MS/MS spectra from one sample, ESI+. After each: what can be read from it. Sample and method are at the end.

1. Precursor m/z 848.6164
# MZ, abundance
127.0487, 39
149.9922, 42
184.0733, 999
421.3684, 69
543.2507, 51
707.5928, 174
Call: Best ion formula, uncertain: C49H87NO8P+. Class: Glycerophospholipids. Estimated probability 0.82.
Peak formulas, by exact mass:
184.0733 = C5H15NO4P+
421.3684 = C27H49O3+

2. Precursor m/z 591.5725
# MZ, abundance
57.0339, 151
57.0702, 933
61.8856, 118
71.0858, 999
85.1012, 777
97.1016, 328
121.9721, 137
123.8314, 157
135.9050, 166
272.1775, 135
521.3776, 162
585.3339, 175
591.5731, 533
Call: Candidate ion formulas, none certain: C39H75O3+ 0.77. The first would be C39H74O3 as [M+H]+. Under C39H75O3+: peaks explained: 97.1016 C7H13+, 85.1012 C6H13+, 71.0858 C5H11+, 57.0702 C4H9+, 57.0339 C3H5O+. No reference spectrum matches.

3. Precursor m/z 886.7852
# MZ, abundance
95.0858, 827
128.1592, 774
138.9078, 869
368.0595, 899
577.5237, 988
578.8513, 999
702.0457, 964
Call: Best ion formula, uncertain: C56H104NO6+. This scan alone may not settle the call. Much of the strong signal is not assigned to this ion.

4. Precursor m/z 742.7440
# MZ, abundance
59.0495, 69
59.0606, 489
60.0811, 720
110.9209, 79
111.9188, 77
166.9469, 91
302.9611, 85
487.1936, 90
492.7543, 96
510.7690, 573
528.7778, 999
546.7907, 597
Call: Low-mass fragments fit 60.0811 C3H10N+, 59.0606 C2H7N2+, 59.0495 C3H7O+. No confident formula. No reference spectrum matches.

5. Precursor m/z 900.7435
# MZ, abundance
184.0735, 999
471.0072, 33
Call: Likely the lipid PC 44:1 (C52H102NO8P, [M+H]+). Estimated probability 0.83.
Peak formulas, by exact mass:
184.0735 = C5H15NO4P+

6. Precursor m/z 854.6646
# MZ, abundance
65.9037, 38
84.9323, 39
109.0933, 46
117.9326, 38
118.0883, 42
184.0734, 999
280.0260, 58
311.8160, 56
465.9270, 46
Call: Best ion formula, uncertain: C49H93NO8P+. Class: Glycerophospholipids. Estimated probability 0.80.
Peak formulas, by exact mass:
184.0734 = C5H15NO4P+

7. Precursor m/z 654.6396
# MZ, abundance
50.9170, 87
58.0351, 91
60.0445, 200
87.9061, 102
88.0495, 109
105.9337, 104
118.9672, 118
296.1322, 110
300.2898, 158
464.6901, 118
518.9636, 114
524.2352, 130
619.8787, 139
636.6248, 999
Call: Best ion formula, uncertain: C41H84NO4+.

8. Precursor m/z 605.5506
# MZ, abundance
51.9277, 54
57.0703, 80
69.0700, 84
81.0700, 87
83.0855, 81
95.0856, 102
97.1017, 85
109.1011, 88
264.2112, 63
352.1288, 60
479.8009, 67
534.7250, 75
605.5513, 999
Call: Best ion formula, uncertain: C39H73O4+. Estimated probability 0.68.
Peak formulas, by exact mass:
57.0703 = C4H9+
69.0700 = C5H9+
81.0700 = C6H9+
83.0855 = C6H11+
95.0856 = C7H11+
97.1017 = C7H13+
109.1011 = C8H13+
605.5513 = precursor

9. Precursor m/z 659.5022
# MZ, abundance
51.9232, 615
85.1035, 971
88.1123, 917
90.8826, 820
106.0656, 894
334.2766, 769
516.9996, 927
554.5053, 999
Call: Ion formula C39H72KO5+; adduct and structure open. This ion alone may not settle the call. Much of the strong signal is not assigned to this ion.

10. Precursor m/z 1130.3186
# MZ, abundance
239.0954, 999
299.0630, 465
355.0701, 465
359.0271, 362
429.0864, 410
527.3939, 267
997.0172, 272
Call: Likely siloxane background ion. Estimated probability 0.95.

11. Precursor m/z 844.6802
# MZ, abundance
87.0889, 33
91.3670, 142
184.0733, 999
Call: C48H95NO8P+; most likely C48H94NO8P as [M+H]+. No structure assigned. Class: Glycerophospholipids. This scan alone may not settle the call. Estimated probability 0.84.
Peak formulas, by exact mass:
184.0733 = C5H15NO4P+

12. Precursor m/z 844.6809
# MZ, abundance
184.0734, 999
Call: C48H95NO8P+; most likely C48H94NO8P as [M+H]+. No structure assigned. Class: Glycerophospholipids. Estimated probability 0.92.
Peak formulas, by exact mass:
184.0734 = C5H15NO4P+

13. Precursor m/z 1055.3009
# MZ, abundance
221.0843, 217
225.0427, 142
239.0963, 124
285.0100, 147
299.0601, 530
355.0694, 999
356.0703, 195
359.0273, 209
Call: Likely siloxane background ion. Estimated probability 0.95.

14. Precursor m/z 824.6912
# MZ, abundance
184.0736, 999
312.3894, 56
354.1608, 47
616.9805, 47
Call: Tentatively the lipid PE O-44:2 (C49H96NO7P, [M+H-H2O]+). Estimated probability 0.53.
Peak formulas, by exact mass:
184.0736 = C5H15NO4P+

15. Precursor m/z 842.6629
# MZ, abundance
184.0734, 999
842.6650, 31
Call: C48H93NO8P+; most likely C48H92NO8P as [M+H]+. No structure assigned. Class: Glycerophospholipids. Estimated probability 1.00.
Peak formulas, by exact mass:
184.0734 = C5H15NO4P+
842.6650 = precursor

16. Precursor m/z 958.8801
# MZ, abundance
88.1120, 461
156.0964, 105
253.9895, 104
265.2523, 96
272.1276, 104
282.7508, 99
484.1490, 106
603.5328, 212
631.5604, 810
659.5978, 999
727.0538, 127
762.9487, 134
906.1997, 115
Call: Best ion formula, uncertain: C61H116NO6+. This scan alone may not settle the call. Estimated probability 0.80.
Peak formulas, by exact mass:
265.2523 = C18H33O+
272.1276 = C16H18NO3+
603.5328 = C39H71O4+
659.5978 = C43H79O4+

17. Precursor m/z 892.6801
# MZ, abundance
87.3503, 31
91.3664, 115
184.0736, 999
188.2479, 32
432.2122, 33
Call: Likely the lipid PC 44:5 (C52H94NO8P, [M+H]+). Estimated probability 0.86.
Peak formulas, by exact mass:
184.0736 = C5H15NO4P+

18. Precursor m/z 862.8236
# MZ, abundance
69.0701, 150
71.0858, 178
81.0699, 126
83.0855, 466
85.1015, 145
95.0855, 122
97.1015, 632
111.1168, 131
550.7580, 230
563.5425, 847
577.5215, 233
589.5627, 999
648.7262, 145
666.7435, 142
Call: Ion formula C55H108NO5+; adduct and structure open. Class: Glycerolipids. Estimated probability 0.98.
Peak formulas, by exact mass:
69.0701 = C5H9+
71.0858 = C5H11+
81.0699 = C6H9+
83.0855 = C6H11+
85.1015 = C6H13+
95.0855 = C7H11+
97.1015 = C7H13+
111.1168 = C8H15+
563.5425 = C37H71O3+
577.5215 = C37H69O4+

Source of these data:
Organism or sample type: Homo sapiens
MS platform: Thermo Q Exactive Orbitrap
Method: positive polarity, reversed-phase C18
Material: LNCaP AI cells
Extract: butanol-methanol (1:1)
Strain: LNCaP AI
Run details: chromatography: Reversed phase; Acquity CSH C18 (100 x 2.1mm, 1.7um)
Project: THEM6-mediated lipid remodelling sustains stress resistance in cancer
